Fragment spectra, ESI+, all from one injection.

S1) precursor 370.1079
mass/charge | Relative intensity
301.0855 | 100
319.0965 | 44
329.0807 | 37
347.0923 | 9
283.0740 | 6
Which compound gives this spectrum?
Unknown. It comes off at 2.4 min.

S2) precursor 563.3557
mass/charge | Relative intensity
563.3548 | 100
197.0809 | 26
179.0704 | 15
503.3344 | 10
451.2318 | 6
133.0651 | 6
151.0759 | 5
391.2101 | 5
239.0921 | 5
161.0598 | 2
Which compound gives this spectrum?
No confident match or formula. It comes off at 5.9 min.

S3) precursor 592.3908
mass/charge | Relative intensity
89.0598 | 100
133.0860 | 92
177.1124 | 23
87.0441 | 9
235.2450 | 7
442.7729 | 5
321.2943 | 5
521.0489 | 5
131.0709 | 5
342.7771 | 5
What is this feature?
Not annotated. It comes off at 2.3 min.

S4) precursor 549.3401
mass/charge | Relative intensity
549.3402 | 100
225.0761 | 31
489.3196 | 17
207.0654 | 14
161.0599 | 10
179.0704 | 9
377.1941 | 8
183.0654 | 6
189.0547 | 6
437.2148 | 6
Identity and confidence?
Unassigned. It comes off at 5.8 min.

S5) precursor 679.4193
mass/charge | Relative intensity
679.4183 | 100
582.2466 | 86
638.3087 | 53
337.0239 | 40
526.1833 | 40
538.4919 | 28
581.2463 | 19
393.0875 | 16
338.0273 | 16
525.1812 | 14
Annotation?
Unknown. It comes off at 5.6 min.

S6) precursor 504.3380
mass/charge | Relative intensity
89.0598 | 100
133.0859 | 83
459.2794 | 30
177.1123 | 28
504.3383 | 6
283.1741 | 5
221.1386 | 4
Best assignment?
Unknown. It comes off at 2.2 min.

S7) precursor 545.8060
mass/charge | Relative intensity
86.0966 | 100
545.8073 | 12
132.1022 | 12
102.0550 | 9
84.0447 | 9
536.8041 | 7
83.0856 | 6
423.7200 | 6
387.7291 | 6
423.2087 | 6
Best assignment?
Not annotated. It comes off at 5.7 min.

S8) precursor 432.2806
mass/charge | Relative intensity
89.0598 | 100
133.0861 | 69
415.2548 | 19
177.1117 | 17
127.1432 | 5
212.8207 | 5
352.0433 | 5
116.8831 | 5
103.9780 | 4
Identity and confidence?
No annotation. It comes off at 2.1 min.

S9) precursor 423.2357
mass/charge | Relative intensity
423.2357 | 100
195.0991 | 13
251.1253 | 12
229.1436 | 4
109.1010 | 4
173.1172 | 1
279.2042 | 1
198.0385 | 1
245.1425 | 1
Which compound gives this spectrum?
No annotation. It comes off at 4.6 min.

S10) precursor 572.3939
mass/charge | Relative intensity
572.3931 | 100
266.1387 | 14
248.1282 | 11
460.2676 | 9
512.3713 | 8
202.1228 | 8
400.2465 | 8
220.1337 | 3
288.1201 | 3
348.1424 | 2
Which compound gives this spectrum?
Not annotated. It comes off at 5.9 min.

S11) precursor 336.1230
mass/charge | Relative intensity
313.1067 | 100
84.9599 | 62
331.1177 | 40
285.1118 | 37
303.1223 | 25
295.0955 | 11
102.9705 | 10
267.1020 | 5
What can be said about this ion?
Probably not a sample metabolite as such: calcium adduct ion, CaC14H22N3O4+. It comes off at 2.1 min.

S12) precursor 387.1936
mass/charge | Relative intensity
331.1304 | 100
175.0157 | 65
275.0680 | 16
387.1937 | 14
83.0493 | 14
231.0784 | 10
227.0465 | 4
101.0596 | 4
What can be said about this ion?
No confident match or formula. It comes off at 4.7 min.

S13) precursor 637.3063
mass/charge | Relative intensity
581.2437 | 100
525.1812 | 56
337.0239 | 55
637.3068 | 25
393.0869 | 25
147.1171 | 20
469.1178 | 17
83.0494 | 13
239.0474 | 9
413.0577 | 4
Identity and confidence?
No confident match or formula. It comes off at 5.6 min.

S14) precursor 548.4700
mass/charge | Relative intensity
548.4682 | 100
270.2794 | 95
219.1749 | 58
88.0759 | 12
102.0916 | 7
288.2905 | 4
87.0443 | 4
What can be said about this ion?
Unassigned. It comes off at 5.6 min.

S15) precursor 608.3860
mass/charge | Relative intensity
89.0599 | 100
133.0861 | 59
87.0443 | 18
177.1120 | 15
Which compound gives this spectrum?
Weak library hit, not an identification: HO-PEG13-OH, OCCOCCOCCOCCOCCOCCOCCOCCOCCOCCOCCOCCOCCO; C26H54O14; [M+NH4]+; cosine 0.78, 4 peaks. It comes off at 2.4 min.

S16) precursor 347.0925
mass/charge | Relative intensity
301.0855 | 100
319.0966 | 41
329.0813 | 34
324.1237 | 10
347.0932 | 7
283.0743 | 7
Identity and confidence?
Unassigned. It comes off at 2.4 min.

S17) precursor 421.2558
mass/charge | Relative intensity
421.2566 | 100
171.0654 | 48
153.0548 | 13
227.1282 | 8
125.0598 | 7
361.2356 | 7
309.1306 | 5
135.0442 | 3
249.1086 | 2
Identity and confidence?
Unassigned. It comes off at 5.7 min.

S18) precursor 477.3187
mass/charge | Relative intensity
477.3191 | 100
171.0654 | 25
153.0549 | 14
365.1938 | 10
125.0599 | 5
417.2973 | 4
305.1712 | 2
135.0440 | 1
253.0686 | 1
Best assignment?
Unassigned. It comes off at 5.9 min.

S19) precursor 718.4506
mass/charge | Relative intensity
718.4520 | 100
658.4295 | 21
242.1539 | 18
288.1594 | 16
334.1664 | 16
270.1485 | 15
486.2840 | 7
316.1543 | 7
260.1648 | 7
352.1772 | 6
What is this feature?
No annotation. It comes off at 5.8 min.

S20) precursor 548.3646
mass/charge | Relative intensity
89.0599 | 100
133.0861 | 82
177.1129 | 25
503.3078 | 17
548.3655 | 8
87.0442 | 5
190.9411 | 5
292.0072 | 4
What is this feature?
No annotation. It comes off at 2.3 min.

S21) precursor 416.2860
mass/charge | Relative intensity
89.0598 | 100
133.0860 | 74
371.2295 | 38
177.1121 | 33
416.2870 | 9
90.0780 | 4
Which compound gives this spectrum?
No annotation. It comes off at 1.9 min.

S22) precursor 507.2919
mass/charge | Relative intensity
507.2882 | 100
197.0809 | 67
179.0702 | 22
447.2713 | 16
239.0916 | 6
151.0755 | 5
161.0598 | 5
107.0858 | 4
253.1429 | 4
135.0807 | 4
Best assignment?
No confident match or formula. It comes off at 5.7 min.

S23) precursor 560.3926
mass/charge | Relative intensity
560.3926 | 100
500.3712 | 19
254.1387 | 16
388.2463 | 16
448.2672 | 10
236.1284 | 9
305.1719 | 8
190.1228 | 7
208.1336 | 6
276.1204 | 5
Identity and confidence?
Unknown. It comes off at 5.9 min.

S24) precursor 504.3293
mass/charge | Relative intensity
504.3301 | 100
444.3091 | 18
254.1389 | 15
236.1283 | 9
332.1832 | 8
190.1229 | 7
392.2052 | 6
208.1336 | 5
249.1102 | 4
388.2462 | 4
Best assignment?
Unknown. It comes off at 5.6 min.

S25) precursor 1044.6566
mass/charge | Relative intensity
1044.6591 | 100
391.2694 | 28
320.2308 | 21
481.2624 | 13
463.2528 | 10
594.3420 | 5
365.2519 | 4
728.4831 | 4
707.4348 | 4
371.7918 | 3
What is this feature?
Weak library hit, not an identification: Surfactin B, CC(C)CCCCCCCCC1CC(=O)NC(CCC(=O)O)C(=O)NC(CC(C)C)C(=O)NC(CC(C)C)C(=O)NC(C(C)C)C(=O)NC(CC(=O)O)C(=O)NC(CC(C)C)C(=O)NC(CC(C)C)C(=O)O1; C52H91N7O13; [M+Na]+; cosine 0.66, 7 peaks. It comes off at 5.8 min.

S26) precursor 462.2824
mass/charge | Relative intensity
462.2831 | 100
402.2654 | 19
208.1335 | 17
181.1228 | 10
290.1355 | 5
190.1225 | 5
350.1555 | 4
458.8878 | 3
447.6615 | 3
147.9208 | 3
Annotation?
No confident match or formula. It comes off at 5.5 min.

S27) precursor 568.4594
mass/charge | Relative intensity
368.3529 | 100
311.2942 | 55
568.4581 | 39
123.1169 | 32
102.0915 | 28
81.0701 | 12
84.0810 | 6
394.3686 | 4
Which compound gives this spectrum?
Not annotated. It comes off at 5.7 min.

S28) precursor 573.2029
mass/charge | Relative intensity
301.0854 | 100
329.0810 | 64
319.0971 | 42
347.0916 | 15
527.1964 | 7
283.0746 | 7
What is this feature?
No annotation. It comes off at 2.4 min.

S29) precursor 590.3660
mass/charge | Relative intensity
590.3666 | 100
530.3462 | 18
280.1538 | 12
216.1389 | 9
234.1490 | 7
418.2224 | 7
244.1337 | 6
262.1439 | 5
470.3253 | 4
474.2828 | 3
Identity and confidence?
No confident match or formula. It comes off at 5.7 min.

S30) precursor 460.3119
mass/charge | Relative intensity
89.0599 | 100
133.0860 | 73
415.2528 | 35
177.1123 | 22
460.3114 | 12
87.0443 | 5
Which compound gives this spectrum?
Unassigned. It comes off at 2.1 min.

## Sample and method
Organism or sample type: Bacillus subtilis
Acquired on: Q Exactive
Medium: LB
Material: cell-free supernatant
Study: Bacilus subtilis fungus interaction II
Keywords: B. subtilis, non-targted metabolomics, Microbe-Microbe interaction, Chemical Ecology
